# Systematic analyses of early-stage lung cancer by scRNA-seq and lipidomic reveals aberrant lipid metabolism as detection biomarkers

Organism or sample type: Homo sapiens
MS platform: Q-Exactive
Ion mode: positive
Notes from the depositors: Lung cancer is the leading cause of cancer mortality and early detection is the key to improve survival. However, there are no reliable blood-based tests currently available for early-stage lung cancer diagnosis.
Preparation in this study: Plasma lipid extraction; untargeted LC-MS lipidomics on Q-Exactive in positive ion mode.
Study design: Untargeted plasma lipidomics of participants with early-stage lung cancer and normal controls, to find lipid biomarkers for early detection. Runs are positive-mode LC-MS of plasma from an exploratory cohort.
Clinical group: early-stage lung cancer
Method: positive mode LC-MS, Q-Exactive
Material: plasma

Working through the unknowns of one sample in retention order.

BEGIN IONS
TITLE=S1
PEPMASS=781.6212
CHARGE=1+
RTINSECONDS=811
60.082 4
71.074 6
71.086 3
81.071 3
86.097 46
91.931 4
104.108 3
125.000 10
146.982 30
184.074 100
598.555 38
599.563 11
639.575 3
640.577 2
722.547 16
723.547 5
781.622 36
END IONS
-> Ion formula probably C43H87N2NaO6P+. Estimated probability 0.75.
Peaks:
m/z 781.622 C43H87N2NaO6P+ precursor
m/z 722.547 C40H78NNaO6P+ (loss of C3H9N)
m/z 86.097 C5H12N+

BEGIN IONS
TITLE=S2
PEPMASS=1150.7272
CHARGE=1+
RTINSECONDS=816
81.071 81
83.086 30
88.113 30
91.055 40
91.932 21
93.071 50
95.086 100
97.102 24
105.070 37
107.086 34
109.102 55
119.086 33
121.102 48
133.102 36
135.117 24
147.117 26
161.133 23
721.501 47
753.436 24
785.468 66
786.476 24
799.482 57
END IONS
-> Small ions: 135.117 C10H15+, 133.102 C10H13+, 121.102 C9H13+, 119.086 C9H11+, 109.102 C8H13+, 107.086 C8H11+, 105.070 C8H9+, 97.102 C7H13+, 95.086 C7H11+, 93.071 C7H9+, 91.055 C7H7+, 88.113 C5H14N+, 83.086 C6H11+, 81.071 C6H9+. Possible markers: 91.055 (benzyl or tropylium). No formula scored well. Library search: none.

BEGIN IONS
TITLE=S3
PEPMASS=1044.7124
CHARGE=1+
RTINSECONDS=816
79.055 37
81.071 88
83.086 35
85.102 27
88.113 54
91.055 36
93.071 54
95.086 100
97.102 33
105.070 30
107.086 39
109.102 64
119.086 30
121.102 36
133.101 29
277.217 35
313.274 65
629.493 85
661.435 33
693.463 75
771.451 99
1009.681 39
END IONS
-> Neutral losses: H2O + NH3 to 1009.681. Small ions: 121.102 C9H13+, 119.086 C9H11+, 109.102 C8H13+, 107.086 C8H11+, 105.070 C8H9+, 97.102 C7H13+, 95.086 C7H11+, 93.071 C7H9+, 91.055 C7H7+, 88.113 C5H14N+, 85.102 C6H13+, 83.086 C6H11+, 81.071 C6H9+, 79.055 C6H7+. Possible markers: 91.055 (benzyl or tropylium). No formula scored well. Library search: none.
